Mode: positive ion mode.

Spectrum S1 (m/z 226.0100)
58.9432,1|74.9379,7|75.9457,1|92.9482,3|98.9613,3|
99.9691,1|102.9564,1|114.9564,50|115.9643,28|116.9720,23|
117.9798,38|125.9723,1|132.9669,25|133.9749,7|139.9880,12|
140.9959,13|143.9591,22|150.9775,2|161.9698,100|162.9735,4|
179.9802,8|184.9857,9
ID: Reads as inorganic or metal-containing ion. Observed at 6.9 min.

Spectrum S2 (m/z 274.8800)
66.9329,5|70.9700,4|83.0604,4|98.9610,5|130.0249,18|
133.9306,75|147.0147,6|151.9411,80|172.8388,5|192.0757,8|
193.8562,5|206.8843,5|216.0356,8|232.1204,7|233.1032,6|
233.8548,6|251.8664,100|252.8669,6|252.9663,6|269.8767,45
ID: Reads as inorganic or metal-containing ion. Observed at 7.1 min.

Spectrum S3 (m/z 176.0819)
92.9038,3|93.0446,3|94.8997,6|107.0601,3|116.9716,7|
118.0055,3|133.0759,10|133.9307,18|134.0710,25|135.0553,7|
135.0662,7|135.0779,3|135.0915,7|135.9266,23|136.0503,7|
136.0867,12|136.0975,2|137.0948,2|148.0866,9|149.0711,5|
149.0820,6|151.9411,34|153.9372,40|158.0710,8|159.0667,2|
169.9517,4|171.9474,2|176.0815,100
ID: Tentative composition C9H10N3O+. Observed at 7.1 min.

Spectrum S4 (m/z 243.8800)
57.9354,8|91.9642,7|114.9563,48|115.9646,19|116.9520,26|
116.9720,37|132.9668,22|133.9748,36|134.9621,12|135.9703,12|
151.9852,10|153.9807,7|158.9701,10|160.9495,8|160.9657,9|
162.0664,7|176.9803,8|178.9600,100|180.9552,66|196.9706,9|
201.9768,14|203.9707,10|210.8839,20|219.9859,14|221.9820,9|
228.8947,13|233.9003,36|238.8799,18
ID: Reads as inorganic or metal-containing ion. Observed at 7.0 min.

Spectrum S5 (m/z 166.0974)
83.0606,3|84.0446,8 C4H6NO+ (C4H6N2 lost)|84.9459,3|85.0398,10 C3H5N2O+ (C5H7N lost)|102.9564,3|
107.0604,1|115.9642,3|116.9721,3|121.0761,1|123.0920,1|
124.0511,3|124.0871,100 C6H10N3+ (C2H2O lost)|125.0711,10 C6H9N2O+ (C2H3N lost)|125.0823,10|125.0906,6|
125.9723,4|126.0663,4 C5H8N3O+ (C3H4 lost)|148.0868,3|149.0711,10 C8H9N2O+ (NH3 lost)|150.0655,3|
166.0976,44 precursor
ID: Ion C8H12N3O+, likely [M+H]+ of C8H11N3O; structure open. Observed at 7.0 min.
Candidates for C8H11N3O [M+H]+, with the chance of each: N-(2,5-dimethylpyrimidin-4-yl)acetamide, CC(=O)Nc1nc(C)ncc1C (in silico): 9% | CC(=O)Nc1cnc(C)nc1C (in silico): 4% | CC(=O)Nc1nc(C)cnc1C (in silico): 4% | something else: 83%

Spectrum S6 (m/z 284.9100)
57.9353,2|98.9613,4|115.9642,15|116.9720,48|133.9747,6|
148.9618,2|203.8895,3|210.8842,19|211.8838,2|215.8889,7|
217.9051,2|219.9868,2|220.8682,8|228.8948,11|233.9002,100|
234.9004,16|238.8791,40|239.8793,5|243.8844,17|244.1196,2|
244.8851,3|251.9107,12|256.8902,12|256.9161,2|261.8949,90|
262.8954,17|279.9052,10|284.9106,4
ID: Reads as inorganic or metal-containing ion. Observed at 7.1 min.

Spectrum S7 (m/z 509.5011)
57.0706,3|70.8888,2|87.8927,2|89.0598,6|226.2173,6 C14H28NO+|
253.2641,37 C16H33N2+|254.2477,100 C16H32NO+|254.2720,5|255.2514,26|271.2736,28 C16H35N2O+|
281.2950,28 C18H37N2+|282.2783,99 C18H36NO+|282.3054,4|283.2826,18|299.3060,24 C18H39N2O+|
509.5025,11 precursor
ID: [M+H]+ of C32H64N2O2; probably N-[2-(tetradecanoylamino)ethyl]hexadecanamide, CCCCCCCCCCCCCCCC(=O)NCCNC(=O)CCCCCCCCCCCCC or a near isomer. Observed at 7.1 min.
Candidates for C32H64N2O2 [M+H]+, with the chance of each: N-[2-(tetradecanoylamino)ethyl]hexadecanamide, CCCCCCCCCCCCCCCC(=O)NCCNC(=O)CCCCCCCCCCCCC: 78% | something else: 22%

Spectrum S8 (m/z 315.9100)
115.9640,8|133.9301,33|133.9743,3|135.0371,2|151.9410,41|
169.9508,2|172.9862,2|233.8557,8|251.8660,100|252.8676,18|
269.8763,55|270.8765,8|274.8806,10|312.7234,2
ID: Reads as inorganic or metal-containing ion. Observed at 7.0 min.

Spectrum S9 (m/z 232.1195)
66.0341,1|82.0654,3|83.0606,44 C4H7N2+|84.0640,3|87.0190,4|
104.0453,3|107.0605,13 C6H7N2+|120.9492,4|121.9567,2|122.9649,2|
123.9729,3|125.0711,2|130.0248,20|138.9596,2|147.0514,3|
148.0870,18 C8H10N3+ (C3H4N2O lost)|149.0711,2|149.0909,2|149.9519,2|150.0664,100 C7H8N3O+ (C4H6N2 lost)|
151.0702,7|167.9624,8|173.0306,12|189.1135,3|190.0958,3|
191.0933,2|232.1197,38 precursor
ID: Ion C11H14N5O+, likely [M+H]+ of C11H13N5O; structure open. Observed at 6.9 min.

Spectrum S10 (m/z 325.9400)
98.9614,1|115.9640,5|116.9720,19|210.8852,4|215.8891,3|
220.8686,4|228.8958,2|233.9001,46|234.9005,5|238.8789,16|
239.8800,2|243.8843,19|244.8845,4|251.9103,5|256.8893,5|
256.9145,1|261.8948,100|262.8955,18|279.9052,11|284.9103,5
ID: Reads as inorganic or metal-containing ion. Observed at 7.1 min.

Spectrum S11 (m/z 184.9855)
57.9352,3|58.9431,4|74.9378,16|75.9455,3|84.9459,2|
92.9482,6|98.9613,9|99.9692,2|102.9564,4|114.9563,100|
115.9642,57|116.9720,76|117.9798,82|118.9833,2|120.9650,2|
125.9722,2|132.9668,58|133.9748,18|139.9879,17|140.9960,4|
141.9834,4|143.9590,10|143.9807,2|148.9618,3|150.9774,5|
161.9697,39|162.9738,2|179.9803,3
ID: Reads as inorganic or metal-containing ion. Observed at 7.0 min.

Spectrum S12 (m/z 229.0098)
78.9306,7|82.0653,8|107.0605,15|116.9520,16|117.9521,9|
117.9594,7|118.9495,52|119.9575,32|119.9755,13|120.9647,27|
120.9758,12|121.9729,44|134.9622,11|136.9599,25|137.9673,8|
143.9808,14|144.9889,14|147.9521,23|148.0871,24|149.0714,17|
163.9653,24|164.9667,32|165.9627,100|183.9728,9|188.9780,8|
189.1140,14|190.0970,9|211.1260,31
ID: Reads as inorganic or metal-containing ion. Observed at 7.1 min.

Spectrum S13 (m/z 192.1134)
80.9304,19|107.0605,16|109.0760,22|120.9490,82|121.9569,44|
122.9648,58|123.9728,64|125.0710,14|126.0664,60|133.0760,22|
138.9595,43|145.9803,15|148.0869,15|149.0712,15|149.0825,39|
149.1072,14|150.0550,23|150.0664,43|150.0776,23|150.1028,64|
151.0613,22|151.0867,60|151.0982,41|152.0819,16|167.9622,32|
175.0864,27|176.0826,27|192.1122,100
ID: Tentative composition C10H14N3O+. The call may need more than this one scan. Observed at 7.1 min.

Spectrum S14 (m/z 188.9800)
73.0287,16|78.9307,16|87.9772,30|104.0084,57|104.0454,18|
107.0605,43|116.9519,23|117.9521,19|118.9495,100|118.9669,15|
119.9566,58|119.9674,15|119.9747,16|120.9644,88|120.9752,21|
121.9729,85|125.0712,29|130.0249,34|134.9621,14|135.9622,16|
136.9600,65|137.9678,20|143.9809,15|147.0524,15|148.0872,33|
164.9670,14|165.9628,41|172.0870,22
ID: Reads as inorganic or metal-containing ion. Observed at 7.2 min.

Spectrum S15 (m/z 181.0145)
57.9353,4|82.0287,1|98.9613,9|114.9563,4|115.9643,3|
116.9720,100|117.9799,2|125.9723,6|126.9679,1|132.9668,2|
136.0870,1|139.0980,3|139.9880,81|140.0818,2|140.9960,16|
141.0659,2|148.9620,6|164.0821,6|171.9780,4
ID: Reads as inorganic or metal-containing ion. Observed at 6.9 min.

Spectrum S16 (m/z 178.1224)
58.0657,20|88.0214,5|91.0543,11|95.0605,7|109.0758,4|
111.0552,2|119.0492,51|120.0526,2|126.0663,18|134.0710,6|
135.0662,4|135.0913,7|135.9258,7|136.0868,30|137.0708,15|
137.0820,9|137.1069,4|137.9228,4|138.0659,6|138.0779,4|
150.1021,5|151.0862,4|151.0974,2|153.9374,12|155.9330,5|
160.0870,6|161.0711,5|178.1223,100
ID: Tentative composition C11H16NO+. Observed at 7.1 min.

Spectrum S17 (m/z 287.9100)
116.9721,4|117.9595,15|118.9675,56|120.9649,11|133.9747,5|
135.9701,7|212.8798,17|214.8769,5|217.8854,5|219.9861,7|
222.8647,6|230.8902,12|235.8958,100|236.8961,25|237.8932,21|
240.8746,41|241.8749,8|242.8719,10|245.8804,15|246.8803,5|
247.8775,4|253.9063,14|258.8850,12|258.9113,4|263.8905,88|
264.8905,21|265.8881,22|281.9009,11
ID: Reads as inorganic or metal-containing ion. Observed at 7.0 min.

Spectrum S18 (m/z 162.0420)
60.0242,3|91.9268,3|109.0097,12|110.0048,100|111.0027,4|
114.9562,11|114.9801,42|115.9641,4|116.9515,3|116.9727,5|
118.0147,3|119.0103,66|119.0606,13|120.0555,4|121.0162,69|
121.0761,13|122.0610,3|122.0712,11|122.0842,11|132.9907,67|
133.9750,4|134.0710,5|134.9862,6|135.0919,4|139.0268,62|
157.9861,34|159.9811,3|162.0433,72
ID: Not annotated. Observed at 6.9 min.

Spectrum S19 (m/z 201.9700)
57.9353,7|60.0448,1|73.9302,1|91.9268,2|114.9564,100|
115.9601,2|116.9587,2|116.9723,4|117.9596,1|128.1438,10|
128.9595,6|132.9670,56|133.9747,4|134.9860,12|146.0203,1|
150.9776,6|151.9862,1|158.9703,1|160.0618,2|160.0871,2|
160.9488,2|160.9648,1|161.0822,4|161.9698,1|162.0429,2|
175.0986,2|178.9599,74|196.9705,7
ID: Reads as inorganic or metal-containing ion. Observed at 6.9 min.

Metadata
Organism: Mus musculus
MS platform: Q Exactive
Preparation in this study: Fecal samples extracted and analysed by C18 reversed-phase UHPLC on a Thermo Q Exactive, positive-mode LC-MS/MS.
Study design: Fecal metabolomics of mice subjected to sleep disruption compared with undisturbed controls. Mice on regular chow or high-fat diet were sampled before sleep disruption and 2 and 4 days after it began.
This injection: time: day 4 of sleep disruption; treatment: control (no sleep disruption); strain: C57BL/6N; method: C18 RP UHPLC, Q Exactive, positive mode; medium: regular chow diet; latitude and longitude as deposited: 42.06 N, 87.67 W; material: feces
Dataset: ONR MouseStudy
